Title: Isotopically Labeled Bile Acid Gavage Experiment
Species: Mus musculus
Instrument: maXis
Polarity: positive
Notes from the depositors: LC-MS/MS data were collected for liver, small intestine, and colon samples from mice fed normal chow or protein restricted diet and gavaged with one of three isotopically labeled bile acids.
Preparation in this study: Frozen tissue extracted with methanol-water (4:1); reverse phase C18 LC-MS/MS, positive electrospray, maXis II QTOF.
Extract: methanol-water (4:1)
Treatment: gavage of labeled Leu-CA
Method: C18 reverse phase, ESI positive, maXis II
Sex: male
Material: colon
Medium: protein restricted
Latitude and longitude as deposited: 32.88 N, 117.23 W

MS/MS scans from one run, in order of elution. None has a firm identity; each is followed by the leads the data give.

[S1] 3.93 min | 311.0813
92.0500	19	C6H6N+ (*c1ccc(N)cc1)
108.0444	38	C6H6NO+
127.0504	4
141.0530	5
154.0616	11	C6H8N3O2+ (*Nc1cc(OC)nc(OC)n1)
155.0683	7
156.0116	36	C6H6NO2S+ (*S(=O)(=O)c1ccc(N)cc1)
156.0768	100	C6H10N3O2+ (*Nc1cc(OC)nc(OC)n1)
157.0796	7
173.0583	9
218.0228	8	C6H8N3O4S+ (*S(=O)(=O)Nc1cc(OC)nc(OC)n1)
230.0802	4
245.1037	9	C12H13N4O2+ (H2O2S lost)
311.0813	14	precursor
Result: Likely Sulfadimethoxine, COc1cc(NS(=O)(=O)c2ccc(N)cc2)nc(OC)n1 (C12H14N4O4S, [M+H]+). Class: Benzene and substituted derivatives. Confidence 0.79.
Chance of each structure for C12H14N4O4S [M+H]+: 0.79 Sulfadimethoxine, COc1cc(NS(=O)(=O)c2ccc(N)cc2)nc(OC)n1; 0.09 sulphamoprine, COc1cc(OC)nc(NS(=O)(=O)c2ccc(N)cc2)n1; 0.05 Sulfadoxine, COc1ncnc(NS(=O)(=O)c2ccc(N)cc2)c1OC; 0.07 not listed

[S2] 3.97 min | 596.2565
107.0851	3
126.0220	15	C2H8NO3S+
159.1162	4
183.1181	4
199.1470	5
208.0647	14	C7H14NO4S+
209.1327	7	C16H17+
210.1340	4
213.1634	5	C16H21+
227.1441	4	C16H19O+
227.1792	8	C17H23+
241.1958	7	C18H25+
263.1813	3
295.2444	4	C19H35S+
296.2531	3
319.2441	8
320.2470	3
328.1562	5
337.2527	48	C24H33O+
338.2591	9
352.1535	4
353.1620	3
368.1940	4
462.2682	100	C22H40NO9+
463.2701	27
464.2658	7	C25H38NO7+
480.2815	4
498.2877	4
Result: Tentatively 3-Sulfocholyltaurine, CC(CCC(=O)NCCS(=O)(=O)O)C1CCC2C3C(O)CC4CC(OS(=O)(=O)O)CCC4(C)C3CC(O)C12C or a related isomer (C26H45NO10S2, [M+H]+). Class: Steroids and steroid derivatives. Confidence 0.52.
Chance of each structure for C26H45NO10S2 [M+H]+: 0.40 3-Sulfocholyltaurine, CC(CCC(=O)NCCS(=O)(=O)O)C1CCC2C3C(O)CC4CC(OS(=O)(=O)O)CCC4(C)C3CC(O)C12C; 0.13 CC(CCC(=O)NCCS(=O)(=O)O)C1CCC2C3C(OS(=O)(=O)O)CC4CC(O)CCC4(C)C3CC(O)C12C; 0.06 CC(CCC(=O)NCCS(=O)(=O)O)C1CCC2C3C(OS(=O)(=O)O)C(O)C4CC(O)CCC4(C)C3CCC12C; 0.41 not listed

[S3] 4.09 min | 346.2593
81.0714	5
83.0864	5	C6H11+
97.1014	5	C7H13+
99.0805	12	C6H11O+
109.1016	59	C8H13+
123.1165	5	C9H15+
125.0963	15	C8H13O+
133.1024	5
140.1446	9
142.1226	19	C8H16NO+
147.1171	6	C11H15+
151.1132	7
155.1074	100	C9H15O2+
156.1092	8
160.1328	42	C8H18NO2+
173.1180	34	C9H17O3+
174.1178	7
189.1105	11
193.1267	6
194.1537	5
196.1331	43
211.1328	9
212.1669	6
214.1443	20	C11H20NO3+
223.1300	6
232.1554	25	C11H22NO4+
233.1596	5
346.2566	34	precursor
Result: C18H36NO5+; most likely C18H35NO5 as [M+H]+. No structure assigned. Confidence 0.81.

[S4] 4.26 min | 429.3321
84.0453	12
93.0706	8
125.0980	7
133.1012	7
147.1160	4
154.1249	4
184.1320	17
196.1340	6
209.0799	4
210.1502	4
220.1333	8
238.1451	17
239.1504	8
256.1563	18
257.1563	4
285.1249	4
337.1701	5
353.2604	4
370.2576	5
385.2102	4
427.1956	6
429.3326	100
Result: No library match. No confident formula. Losses from the precursor: C3H9N to 370.2576. By mass alone: 133.1012 C10H13+, 93.0706 C7H9+.

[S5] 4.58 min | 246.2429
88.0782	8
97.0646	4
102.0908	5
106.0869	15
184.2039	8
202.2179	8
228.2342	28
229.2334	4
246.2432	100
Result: Composition C14H32NO2+; not identified further. A better scan would help confirm this.

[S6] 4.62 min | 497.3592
121.0997	2
123.0785	2
148.0042	2
223.1367	2
237.1613	4
301.0981	2
347.2310	2
365.2422	5	C20H33N2O4+
366.2443	2
379.2575	7
380.2533	2
395.2521	2
443.3261	3	C27H43N2O3+ (3 H2O lost)
461.3379	9	C27H45N2O4+ (2 H2O lost)
462.3438	4
479.3488	35	C27H47N2O5+ (H2O lost)
480.3514	11
481.3569	2
482.3552	3
495.3458	4
497.3583	100	precursor
Result: Tentative composition C27H49N2O6+. Confidence 0.62.

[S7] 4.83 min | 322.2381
122.0599	6	C7H8NO+
123.0661	3
136.0768	8	C8H10NO+
137.0822	3
178.1254	3
179.1306	10	C11H17NO+•
192.1392	4	C12H18NO+
262.2175	9	C17H28NO+ (C2H4O2 lost)
290.2119	59	C18H28NO2+ (CH4O lost)
291.2142	11
322.2387	100	precursor
Result: Tentatively methyl 12-(5-hydroxy-6-methyl-2-pyridinyl)dodecanoate, COC(=O)CCCCCCCCCCCc1ccc(O)c(C)n1 or a related isomer (C19H31NO3, [M+H]+). Confidence 0.51.
Chance of each structure for C19H31NO3 [M+H]+: 0.27 methyl 12-(5-hydroxy-6-methyl-2-pyridinyl)dodecanoate, COC(=O)CCCCCCCCCCCc1ccc(O)c(C)n1; 0.73 not listed

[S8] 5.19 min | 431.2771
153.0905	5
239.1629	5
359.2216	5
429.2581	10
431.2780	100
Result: Tentative composition C24H40NaO5+.

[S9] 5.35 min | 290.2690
83.0862	4
88.0766	15	C4H10NO+
89.0809	4
118.0881	5
118.1213	11
173.0119	3
225.0779	3
238.0614	3
242.2473	100	C15H32NO+ (CH4O2 lost)
243.2527	17
290.2697	24	precursor
Result: Tentative composition C16H36NO3+. Confidence 0.50.
Chance of each structure for C16H36NO3 [M]+: 0.43 dodecyl-hydroxy-bis(2-hydroxyethyl)azanium, CCCCCCCCCCCC[N+](O)(CCO)CCO; 0.57 not listed

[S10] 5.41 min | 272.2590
84.9644	5
88.0735	6
100.0758	19	C5H10NO+
106.0851	7
254.2473	100	C16H32NO+ (H2O lost)
255.2524	15
272.2599	26	precursor
Result: C16H34NO2+; most likely C16H33NO2 as [M+H]+. No structure assigned. Confidence 0.80.
Chance of each structure for C16H33NO2 [M+H]+: 0.11 CCCCCCCCCCCCN1CCOC(O)C1 (in silico); 0.89 not listed

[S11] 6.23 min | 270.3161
102.1263	2
184.2087	4
186.2212	34	C12H28N+ (C6H12 lost)
187.2238	2
270.3156	100	precursor
Result: Composition C18H40N+; not identified further. Class: Organonitrogen compounds. A better scan would help confirm this. Confidence 0.98.

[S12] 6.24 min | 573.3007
95.0858	3
98.9851	6	H4O4P+
155.0100	14	C3H8O5P+
239.2357	4
261.0338	5
313.2747	100	C19H37O3+
314.2767	24
401.2958	3
Result: Probably LPI 16:0, C25H49O12P, as [M+H]+. Confidence 0.73.

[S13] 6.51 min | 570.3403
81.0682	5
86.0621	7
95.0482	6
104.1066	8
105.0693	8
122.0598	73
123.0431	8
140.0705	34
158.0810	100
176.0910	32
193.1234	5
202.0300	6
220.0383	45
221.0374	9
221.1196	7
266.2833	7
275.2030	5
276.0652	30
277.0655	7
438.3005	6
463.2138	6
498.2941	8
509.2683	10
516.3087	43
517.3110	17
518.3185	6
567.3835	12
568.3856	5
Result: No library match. No confident formula. Losses from the precursor: 3 H2O to 516.3087. By mass alone: 105.0693 C8H9+, 104.1066 C5H14NO+.

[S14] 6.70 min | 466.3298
81.0713	4
83.0844	5
95.0874	5
97.1002	8
98.9850	12	H4O4P+
107.0867	4
109.1037	7
111.1171	7	C8H15+
123.1158	5
124.0161	7	C2H7NO3P+
155.0093	8
173.0202	15	C3H10O6P+
237.1083	5
262.9234	4
292.3015	23	C20H38N+
296.3002	16
310.3108	12	C20H40NO+
327.2902	100	C20H39O3+
328.2941	22
395.1223	4
446.3040	5
464.3134	10
Result: Probably LPE O-18:1, C23H48NO6P, as [M+H]+. A better scan would help confirm this. Confidence 0.83.

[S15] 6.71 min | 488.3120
120.9649	6
145.9962	7
176.9897	16
195.0043	15
267.1210	4
327.2897	8	C20H39O3+
365.2975	5
425.2435	13
427.2646	10
443.2519	100	C21H41NaO6P+ (C2H7N lost)
444.2542	21
445.2692	45	C21H43NaO6P+ (C2H5N lost)
446.2695	17
447.2483	19
448.2532	4
488.3097	7	precursor
Result: Probably LPE O-18:1, C23H48NO6P, as [M+Na]+. Another ion of the same compound would help confirm this. Confidence 0.81.

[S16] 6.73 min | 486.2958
120.9671	7
145.9972	4
176.9923	36	C3H7NaO5P+
195.0028	4
363.2849	7
425.2407	15
443.2545	100	C21H41NaO6P+ (C2H5N lost)
444.2560	22
445.2675	7	C21H43NaO6P+ (C2H3N lost)
486.2928	8	precursor
Result: Probably LPE O-18:2, C23H46NO6P, as [M+Na]+. Confidence 0.90.

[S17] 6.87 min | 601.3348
98.9833	5
155.0107	12	C3H8O5P+
173.0209	3
341.3050	100	C21H41O3+
342.3079	28
343.3141	3
Result: Probably LPI 18:0, C27H53O12P, as [M+H]+. Confidence 0.78.

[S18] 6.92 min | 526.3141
88.0398	6	C3H6NO2+
155.0110	14	C3H8O5P+
173.0210	9	C3H10O6P+
184.0738	31	C5H15NO4P+
267.2674	4
341.3049	100	C21H41O3+
342.3090	25
343.3098	4
354.3002	7	C21H40NO3+
355.3026	4
421.2695	4
Result: A weak lead: LPS 18:0, C24H48NO9P, [M+H]+. Confidence 0.57.

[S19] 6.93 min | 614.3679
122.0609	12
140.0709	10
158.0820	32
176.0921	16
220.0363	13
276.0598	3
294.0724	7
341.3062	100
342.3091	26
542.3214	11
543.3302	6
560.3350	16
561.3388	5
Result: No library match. No confident formula. Losses from the precursor: 3 H2O to 560.3350. By mass alone: 158.0820 C7H12NO3+, 140.0709 C7H10NO2+, 122.0609 C7H8NO+.
